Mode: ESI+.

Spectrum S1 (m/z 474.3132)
81.0700   3
87.0441   9
89.0596   4
93.0699   3
95.0854   2
107.0855   2
109.1012   3
121.1011   3
133.1012   2
250.0628   23 <C12H13NO3P+>
306.1254   44 <C16H21NO3P+>
362.1879   100 <C20H29NO3P+>
418.2505   41 <C24H37NO3P+ (C4H8 lost)>
474.3080   8 <C28H45NO3P+ precursor>
Result: Tentative composition C28H45NO3P+. Retention time: 679 s.
Possible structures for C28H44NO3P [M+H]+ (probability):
  CC(C)(C)c1ccc(OP(N)(=O)Oc2ccc(C(C)(C)C)cc2C(C)(C)C)c(C(C)(C)C)c1 (in silico), p=18%
  not listed, p=82%

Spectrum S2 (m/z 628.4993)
85.1012   17 <C6H13+>
87.0442   7 <C4H7O2+>
89.0597   100 <C4H9O2+>
97.1012   6 <C7H13+>
102.9849   10
111.1170   6 <C8H15+>
117.0909   8 <C6H13O2+>
133.0860   52 <C6H13O3+>
177.1120   15 <C8H17O4+>
228.9463   10
285.2792   7 <C18H37O2+>
329.3054   5 <C20H41O3+>
415.2521   5
611.4741   10 <C32H67O10+ (NH3 lost)>
Result: Tentatively CCCCCCCCCCCCCCOCCOCCOCCOCCOCCOCCOCCOCCOCCO or a related isomer (C32H66O10, [M+NH4]+). Likely class: Organooxygen compounds. Retention time: 679 s.
Possible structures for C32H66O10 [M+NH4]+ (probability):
  CCCCCCCCCCCCCCOCCOCCOCCOCCOCCOCCOCCOCCOCCO, p=61%
  not listed, p=39%

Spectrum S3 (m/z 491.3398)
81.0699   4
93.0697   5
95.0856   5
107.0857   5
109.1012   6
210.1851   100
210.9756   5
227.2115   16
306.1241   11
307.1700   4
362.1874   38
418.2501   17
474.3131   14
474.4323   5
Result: Tentative composition C28H48N2O3P+. Another ion of the same compound would help confirm this. Retention time: 679 s.

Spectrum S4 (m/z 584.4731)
83.0856   4
85.1013   15 <C6H13+>
87.0441   6 <C4H7O2+>
89.0598   100 <C4H9O2+>
97.1014   5 <C7H13+>
111.1170   4
117.0912   7 <C6H13O2+>
133.0859   60 <C6H13O3+>
177.1122   22 <C8H17O4+>
221.1383   3
285.2791   5 <C18H37O2+>
329.3051   4
371.2280   7 <C16H35O9+>
567.4459   8 <C30H63O9+ (NH3 lost)>
Result: Tentatively CCCCCCCCCCCCCCOCCOCCOCCOCCOCCOCCOCCOCCO or a related isomer (C30H62O9, [M+NH4]+). Likely class: Organooxygen compounds. A better scan would help confirm this. Retention time: 680 s.
Possible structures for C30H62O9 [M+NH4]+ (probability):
  CCCCCCCCCCCCCCOCCOCCOCCOCCOCCOCCOCCOCCO, p=56%
  not listed, p=44%

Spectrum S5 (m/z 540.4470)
83.0856   4
85.1013   18 <C6H13+>
87.0441   4 <C4H7O2+>
89.0598   100
97.1012   5 <C7H13+>
111.1168   3
117.0909   6 <C6H13O2+>
133.0859   59
177.1121   18
221.1383   3
285.2789   6 <C18H37O2+>
327.2011   10 <C14H31O8+>
329.3047   3
523.4203   15 <C28H59O8+ (NH3 lost)>
Result: Tentatively CCCCCCCCCCCCCCOCCOCCOCCOCCOCCOCCOCCO or a related isomer (C28H58O8, [M+NH4]+). Likely class: Organooxygen compounds. Retention time: 680 s.
Possible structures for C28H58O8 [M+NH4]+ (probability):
  CCCCCCCCCCCCCCOCCOCCOCCOCCOCCOCCOCCO, p=53%
  not listed, p=47%

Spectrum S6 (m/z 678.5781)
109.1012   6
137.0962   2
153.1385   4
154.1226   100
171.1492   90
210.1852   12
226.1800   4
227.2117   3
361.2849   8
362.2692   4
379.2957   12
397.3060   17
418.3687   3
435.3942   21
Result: Fragments with one fitting formula: 171.1492 C9H19N2O+, 154.1226 C9H16NO+, 109.1012 C8H13+. Ranked ion formulas (unconfirmed): C40H76N3O5+ 0.33. Retention time: 681 s.

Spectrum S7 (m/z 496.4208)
83.0857   4 <C6H11+>
85.1012   18 <C6H13+>
89.0597   100
97.1011   5 <C7H13+>
111.1168   3
117.0908   3
133.0858   59
177.1121   21
195.1222   3
239.1488   3
283.1750   19 <C12H27O7+>
285.2788   8
329.3045   3
479.3940   25 <C26H55O7+ (NH3 lost)>
Result: Tentatively 3,6,9,12,15,18-Hexaoxadotriacontan-1-ol, CCCCCCCCCCCCCCOCCOCCOCCOCCOCCOCCO or a related isomer (C26H54O7, [M+NH4]+). Likely class: Organooxygen compounds. Retention time: 681 s.
Possible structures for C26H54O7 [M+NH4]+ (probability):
  3,6,9,12,15,18-Hexaoxadotriacontan-1-ol, CCCCCCCCCCCCCCOCCOCCOCCOCCOCCOCCO, p=59%
  not listed, p=41%

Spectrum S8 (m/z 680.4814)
89.0597   4
133.0865   2
154.1229   5 <C9H16NO+>
155.1266   2
171.1493   5
172.1527   2
210.1850   6 <C13H24NO+>
327.0775   10 <C18H16O4P+>
383.1410   26 <C22H24O4P+>
439.2034   52 <C26H32O4P+>
495.2656   100 <C30H40O4P+>
551.3281   55 <C34H48O4P+>
607.3905   51 <C38H56O4P+ (C4H11N lost)>
663.4541   32 <C42H64O4P+ (NH3 lost)>
Result: Likely Tris(2,4-di-tert-butylphenyl)phosphate, CC(C)(C)c1ccc(OP(=O)(Oc2ccc(C(C)(C)C)cc2C(C)(C)C)Oc2ccc(C(C)(C)C)cc2C(C)(C)C)c(C(C)(C)C)c1 (C42H63O4P, [M+NH4]+). Retention time: 682 s.
Possible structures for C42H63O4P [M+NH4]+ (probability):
  Tris(2,4-di-tert-butylphenyl)phosphate, CC(C)(C)c1ccc(OP(=O)(Oc2ccc(C(C)(C)C)cc2C(C)(C)C)Oc2ccc(C(C)(C)C)cc2C(C)(C)C)c(C(C)(C)C)c1, p=83%
  not listed, p=17%

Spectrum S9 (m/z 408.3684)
83.0857   3
85.1013   15 <C6H13+>
87.0441   1
89.0598   100
97.1013   3
99.1169   1
107.0702   7 <C4H11O3+>
111.1169   2
133.0859   43
151.0965   7 <C6H15O4+>
177.1121   11
195.1227   44 <C8H19O5+>
285.2788   3
391.3417   44 <C22H47O5+ (NH3 lost)>
Result: Tentatively 2-[2-[2-(2-tetradecoxyethoxy)ethoxy]ethoxy]ethanol, CCCCCCCCCCCCCCOCCOCCOCCOCCO or a related isomer (C22H46O5, [M+NH4]+). Retention time: 682 s.
Possible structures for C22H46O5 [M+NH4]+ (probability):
  2-[2-[2-(2-tetradecoxyethoxy)ethoxy]ethoxy]ethanol, CCCCCCCCCCCCCCOCCOCCOCCOCCO, p=69%
  not listed, p=31%

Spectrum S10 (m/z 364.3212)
82.0653   100 <C5H8N+>
83.0493   18 <C5H7O+>
83.0857   2
85.1013   14 <C6H13+>
89.0598   83
97.1012   2
99.1169   2
100.0757   50 <C5H10NO+>
107.0702   6
133.0859   23
151.0965   67
285.2778   2
347.3156   20
364.3210   4 <C23H42NO2+ precursor>
Result: Tentative composition C23H42NO2+. Another ion of the same compound would help confirm this. Retention time: 683 s.

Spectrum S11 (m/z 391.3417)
83.0855   7 <C6H11+>
85.1012   11 <C6H13+>
89.0597   100
114.9872   8
133.0858   38
146.8819   7
149.0233   43
151.0966   10 <C6H15O4+>
172.7874   6
195.1222   27 <C8H19O5+>
Result: Tentatively 2-[2-[2-(2-tetradecoxyethoxy)ethoxy]ethoxy]ethanol, CCCCCCCCCCCCCCOCCOCCOCCOCCO or a related isomer (C22H46O5, [M+H]+). Likely class: Organooxygen compounds. Retention time: 683 s.
Possible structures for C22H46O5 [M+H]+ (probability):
  2-[2-[2-(2-tetradecoxyethoxy)ethoxy]ethoxy]ethanol, CCCCCCCCCCCCCCOCCOCCOCCOCCO, p=70%
  not listed, p=30%

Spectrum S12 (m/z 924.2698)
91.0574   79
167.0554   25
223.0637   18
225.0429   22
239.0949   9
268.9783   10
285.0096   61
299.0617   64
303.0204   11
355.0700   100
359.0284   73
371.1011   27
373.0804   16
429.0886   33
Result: Reads as siloxane background ion. Retention time: 684 s.

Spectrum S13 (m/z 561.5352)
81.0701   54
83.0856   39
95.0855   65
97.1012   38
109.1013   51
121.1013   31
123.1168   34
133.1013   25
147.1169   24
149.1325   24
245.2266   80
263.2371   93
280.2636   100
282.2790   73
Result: Ranked ion formulas (unconfirmed): C36H69N2O2+ 0.66. If C36H69N2O2+: main product ions: 282.2790 C18H36NO+, 280.2636 C18H34NO+, 263.2371 C18H31O+, 245.2266 C18H29+, 149.1325 C11H17+, 147.1169 C11H15+, 133.1013 C10H13+, 123.1168 C9H15+, 121.1013 C9H13+, 109.1013 C8H13+, 97.1012 C7H13+, 95.0855 C7H11+, 83.0856 C6H11+, 81.0701 C6H9+. Retention time: 686 s.

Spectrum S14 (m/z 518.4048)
81.0701   14 <C6H9+>
83.0857   15 <C6H11+>
87.0443   10 <C4H7O2+>
95.0855   15 <C7H11+>
97.1012   37 <C7H13+>
107.0855   13 <C8H11+>
109.1014   9 <C8H13+>
125.0961   42 <C8H13O+>
171.1017   11 <C9H15O3+>
189.1122   47 <C9H17O4+>
227.1278   100 <C12H19O4+>
245.1384   58 <C12H21O5+>
313.2737   69 <C19H37O3+>
483.3680   100 <C28H51O6+ (H2O + NH3 lost)>
Result: Tentative composition C28H56NO7+. Retention time: 687 s.

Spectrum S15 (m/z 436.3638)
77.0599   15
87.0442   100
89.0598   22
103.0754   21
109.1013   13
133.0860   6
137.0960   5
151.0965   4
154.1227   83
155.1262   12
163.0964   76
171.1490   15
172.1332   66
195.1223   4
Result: Ranked ion formulas (unconfirmed): C23H50NO6+ 0.76. If C23H50NO6+: fragment formulas: 195.1223 C8H19O5+, 172.1332 C9H18NO2+, 163.0964 C7H15O4+, 154.1227 C9H16NO+, 137.0960 C9H13O+, 109.1013 C8H13+, 103.0754 C5H11O2+, 87.0442 C4H7O2+, 77.0599 C3H9O2+. Retention time: 688 s.

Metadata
MS platform: Q Exactive
Study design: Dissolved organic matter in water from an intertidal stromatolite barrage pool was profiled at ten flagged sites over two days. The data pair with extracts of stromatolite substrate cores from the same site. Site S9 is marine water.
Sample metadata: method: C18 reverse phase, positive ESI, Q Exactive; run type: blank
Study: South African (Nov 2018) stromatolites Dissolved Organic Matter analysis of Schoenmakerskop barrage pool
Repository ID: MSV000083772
